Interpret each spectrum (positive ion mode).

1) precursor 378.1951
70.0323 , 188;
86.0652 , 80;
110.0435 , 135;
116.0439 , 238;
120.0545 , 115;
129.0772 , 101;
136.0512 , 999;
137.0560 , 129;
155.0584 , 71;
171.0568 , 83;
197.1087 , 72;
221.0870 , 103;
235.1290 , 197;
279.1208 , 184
Reads as magnesium adduct ion (MgC11H31N4O7Na+). Retention 2.0 min.

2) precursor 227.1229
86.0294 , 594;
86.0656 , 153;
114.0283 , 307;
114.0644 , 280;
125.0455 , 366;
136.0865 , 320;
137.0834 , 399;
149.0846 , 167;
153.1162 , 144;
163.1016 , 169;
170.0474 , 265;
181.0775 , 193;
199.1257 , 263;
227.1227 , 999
No confident match or formula. Retention 2.0 min.

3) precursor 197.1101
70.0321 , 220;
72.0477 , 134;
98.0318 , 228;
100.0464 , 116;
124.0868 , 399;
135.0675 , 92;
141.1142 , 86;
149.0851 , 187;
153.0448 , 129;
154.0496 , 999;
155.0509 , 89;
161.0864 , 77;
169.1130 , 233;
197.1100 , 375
Not annotated. Retention 2.1 min.

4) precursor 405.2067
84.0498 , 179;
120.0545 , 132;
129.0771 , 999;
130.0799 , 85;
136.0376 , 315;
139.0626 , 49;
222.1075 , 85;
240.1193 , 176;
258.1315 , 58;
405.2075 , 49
Reads as magnesium adduct ion (MgC14H34N2O8Na+). Retention 2.4 min.

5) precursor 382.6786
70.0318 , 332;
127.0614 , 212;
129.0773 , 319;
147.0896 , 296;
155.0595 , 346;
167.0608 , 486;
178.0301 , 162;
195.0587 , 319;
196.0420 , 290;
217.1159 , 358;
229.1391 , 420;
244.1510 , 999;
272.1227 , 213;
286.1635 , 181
Small ions: 167.0608 C11H7N2+. Retention 2.4 min.

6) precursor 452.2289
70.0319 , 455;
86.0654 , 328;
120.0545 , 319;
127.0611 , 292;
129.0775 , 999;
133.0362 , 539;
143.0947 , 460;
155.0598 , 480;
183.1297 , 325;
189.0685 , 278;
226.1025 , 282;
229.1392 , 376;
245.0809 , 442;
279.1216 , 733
Unassigned. Retention 2.5 min.

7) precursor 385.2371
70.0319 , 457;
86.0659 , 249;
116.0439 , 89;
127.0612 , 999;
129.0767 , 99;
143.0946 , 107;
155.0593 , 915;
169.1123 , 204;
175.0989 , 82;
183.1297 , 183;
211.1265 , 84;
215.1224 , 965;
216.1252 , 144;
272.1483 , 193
Unknown. Retention 2.6 min.

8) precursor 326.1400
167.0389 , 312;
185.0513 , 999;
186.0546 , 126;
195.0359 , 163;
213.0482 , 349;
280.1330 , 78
Tentative composition C19H20NO4+. Some main peaks are unassigned, so the spectrum may be mixed. Retention 4.0 min.

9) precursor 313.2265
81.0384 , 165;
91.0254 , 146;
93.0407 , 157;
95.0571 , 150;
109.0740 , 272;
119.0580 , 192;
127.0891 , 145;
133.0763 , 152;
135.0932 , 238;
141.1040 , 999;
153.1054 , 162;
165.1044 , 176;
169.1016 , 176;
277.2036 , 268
Small ions: 169.1016 C13H13+, 133.0763 C8H9N2+. Retention 4.1 min.

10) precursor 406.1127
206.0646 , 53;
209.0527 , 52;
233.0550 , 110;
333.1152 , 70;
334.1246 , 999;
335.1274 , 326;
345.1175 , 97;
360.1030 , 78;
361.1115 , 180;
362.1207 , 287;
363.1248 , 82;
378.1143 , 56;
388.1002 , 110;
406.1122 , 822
Precursor loses H2O to 388.1002. Tentative formulas, best first: C19H19F2N3O3P+ (58% of fragment height). Top candidate: [M+H]+ of C19H18F2N3O3P. Retention 4.2 min.

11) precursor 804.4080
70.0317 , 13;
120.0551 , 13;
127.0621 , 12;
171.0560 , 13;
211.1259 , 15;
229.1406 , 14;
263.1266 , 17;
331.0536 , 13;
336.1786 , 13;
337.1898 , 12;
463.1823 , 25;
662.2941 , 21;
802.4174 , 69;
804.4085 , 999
Small ions: 120.0551 C6H6N3+. Retention 4.3 min.

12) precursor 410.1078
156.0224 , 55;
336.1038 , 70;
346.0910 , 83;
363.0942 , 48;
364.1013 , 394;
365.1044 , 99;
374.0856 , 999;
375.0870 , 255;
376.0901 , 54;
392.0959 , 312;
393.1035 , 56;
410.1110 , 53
Precursor loses H2O to 392.0959, 2 H2O to 374.0856, CH2O2 to 364.1013. Retention 4.4 min.

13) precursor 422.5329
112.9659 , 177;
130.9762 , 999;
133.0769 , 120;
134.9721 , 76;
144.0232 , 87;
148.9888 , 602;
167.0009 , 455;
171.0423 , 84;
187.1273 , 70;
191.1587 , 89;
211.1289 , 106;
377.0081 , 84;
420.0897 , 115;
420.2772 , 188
Likely inorganic or metal-containing ion. Retention 4.4 min.

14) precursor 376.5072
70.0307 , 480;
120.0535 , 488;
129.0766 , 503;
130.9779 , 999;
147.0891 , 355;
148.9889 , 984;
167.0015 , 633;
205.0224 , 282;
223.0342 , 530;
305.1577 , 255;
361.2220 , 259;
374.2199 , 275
Likely inorganic or metal-containing ion. A better scan would help confirm this. Retention 4.4 min.

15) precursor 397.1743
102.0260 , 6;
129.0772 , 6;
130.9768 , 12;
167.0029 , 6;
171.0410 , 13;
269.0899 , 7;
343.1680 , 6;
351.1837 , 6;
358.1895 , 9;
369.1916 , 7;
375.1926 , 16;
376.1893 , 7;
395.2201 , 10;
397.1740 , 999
Tentative composition C20H26N2NaO5+. A better scan would help confirm this. Retention 4.6 min.

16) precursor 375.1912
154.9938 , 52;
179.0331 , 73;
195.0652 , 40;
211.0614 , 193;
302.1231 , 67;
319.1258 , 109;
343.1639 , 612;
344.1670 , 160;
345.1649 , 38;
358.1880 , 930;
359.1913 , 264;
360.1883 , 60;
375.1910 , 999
Tentative composition C20H27N2O5+. This ion alone may not settle the call. Retention 4.6 min.

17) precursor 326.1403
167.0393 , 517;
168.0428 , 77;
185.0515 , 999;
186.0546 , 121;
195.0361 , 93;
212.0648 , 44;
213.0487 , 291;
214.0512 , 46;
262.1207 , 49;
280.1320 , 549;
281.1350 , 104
Tentative composition C19H20NO4+. Some main peaks are unassigned, so the spectrum may be mixed. Retention 4.6 min.

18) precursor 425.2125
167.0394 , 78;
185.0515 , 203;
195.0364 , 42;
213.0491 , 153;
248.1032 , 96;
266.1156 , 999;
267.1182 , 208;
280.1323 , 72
Not annotated. Retention 4.6 min.

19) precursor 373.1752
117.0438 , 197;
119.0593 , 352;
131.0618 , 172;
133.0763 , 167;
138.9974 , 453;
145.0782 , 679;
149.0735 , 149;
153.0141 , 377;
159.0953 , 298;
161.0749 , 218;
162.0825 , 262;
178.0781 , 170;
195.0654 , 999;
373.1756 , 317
Tentative composition C20H25N2O5+. This ion alone may not settle the call. Retention 5.7 min.

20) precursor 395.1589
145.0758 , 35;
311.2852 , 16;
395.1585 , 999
Tentative composition C20H24N2NaO5+. A better scan would help confirm this. Retention 5.7 min.
Peaks:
- m/z 145.0758 C9H9N2+
- m/z 395.1585 precursor

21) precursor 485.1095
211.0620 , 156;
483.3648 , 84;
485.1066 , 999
Likely siloxane background ion. A better scan would help confirm this. Retention 5.8 min.

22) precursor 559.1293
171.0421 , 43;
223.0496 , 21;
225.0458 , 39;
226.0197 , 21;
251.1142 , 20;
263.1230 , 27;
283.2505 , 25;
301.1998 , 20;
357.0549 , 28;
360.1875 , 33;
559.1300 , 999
Tentative composition C26H25ClN6NaO3S+. A better scan would help confirm this. Retention 6.2 min.
Peaks:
- m/z 226.0197 C9H9ClN3S+
- m/z 251.1142 C11H15N4O3+
- m/z 559.1300 precursor
Structure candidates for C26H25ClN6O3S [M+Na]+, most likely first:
- N#CCCN(C1CCCC1)S(=O)(=O)c1ccc(Nc2ncc3c(n2)-c2ccc(Cl)cc2NC(=O)C3)cc1 8%
- [C-]#[N+]CCN(C1CCCC1)S(=O)(=O)c1ccc(Nc2ncc3c(n2)-c2ccc(Cl)cc2NC(=O)C3)cc1 3%
- other 89%

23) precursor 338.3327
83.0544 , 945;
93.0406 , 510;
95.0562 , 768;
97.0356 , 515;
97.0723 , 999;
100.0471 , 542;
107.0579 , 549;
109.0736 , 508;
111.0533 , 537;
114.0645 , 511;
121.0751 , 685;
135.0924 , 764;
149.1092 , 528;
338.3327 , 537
Unassigned. Retention 6.8 min.

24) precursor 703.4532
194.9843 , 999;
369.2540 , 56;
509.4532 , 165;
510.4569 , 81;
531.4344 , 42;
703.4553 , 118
Tentative composition C35H69NaO10P+. Retention 7.0 min.
Peaks:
- m/z 509.4532 C30H62NaO4+
- m/z 703.4553 precursor

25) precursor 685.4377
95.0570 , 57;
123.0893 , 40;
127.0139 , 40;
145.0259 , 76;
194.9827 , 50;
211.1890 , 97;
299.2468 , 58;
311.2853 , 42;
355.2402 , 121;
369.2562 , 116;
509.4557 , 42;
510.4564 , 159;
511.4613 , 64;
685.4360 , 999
Composition C42H63NaO4P+; not identified further. This ion alone may not settle the call. Retention 7.0 min.

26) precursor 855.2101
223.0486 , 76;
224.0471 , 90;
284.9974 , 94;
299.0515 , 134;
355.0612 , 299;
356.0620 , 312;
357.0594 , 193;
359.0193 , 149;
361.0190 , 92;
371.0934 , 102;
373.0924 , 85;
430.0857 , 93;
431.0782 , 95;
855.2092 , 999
Tentative composition C42H40NaO18+. A better scan would help confirm this. Retention 7.6 min.
Peaks:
- m/z 224.0471 C14H8O3+•
- m/z 357.0594 C18H13O8+
- m/z 361.0190 C16H9O10+
- m/z 373.0924 C19H17O8+
- m/z 430.0857 C19H19NaO10+•
- m/z 431.0782 C15H20NaO13+
- m/z 855.2092 precursor

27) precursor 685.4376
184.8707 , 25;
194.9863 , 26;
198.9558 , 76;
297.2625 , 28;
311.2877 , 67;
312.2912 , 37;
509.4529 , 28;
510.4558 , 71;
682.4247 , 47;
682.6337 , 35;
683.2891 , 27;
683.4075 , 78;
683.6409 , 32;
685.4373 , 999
Composition C42H63NaO4P+; not identified further. This ion alone may not settle the call. Retention 7.9 min.

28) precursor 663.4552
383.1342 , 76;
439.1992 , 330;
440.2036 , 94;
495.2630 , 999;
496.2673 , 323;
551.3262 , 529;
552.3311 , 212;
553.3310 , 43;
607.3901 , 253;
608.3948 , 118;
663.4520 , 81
Composition C42H64O4P+; not identified further. A better scan would help confirm this. Retention 8.4 min.

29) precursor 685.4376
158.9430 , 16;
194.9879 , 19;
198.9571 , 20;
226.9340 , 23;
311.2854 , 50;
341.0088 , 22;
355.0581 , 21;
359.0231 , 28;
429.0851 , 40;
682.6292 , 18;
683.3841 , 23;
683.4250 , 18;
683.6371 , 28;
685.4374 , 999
Composition C42H63NaO4P+; not identified further. This ion alone may not settle the call. Retention 8.9 min.

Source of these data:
Organism listed for the study: Skin microbe isolates
Acquired on: impact HD
This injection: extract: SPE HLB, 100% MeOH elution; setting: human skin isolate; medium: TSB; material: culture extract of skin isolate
Project: Human Skin Microbiome Isolates
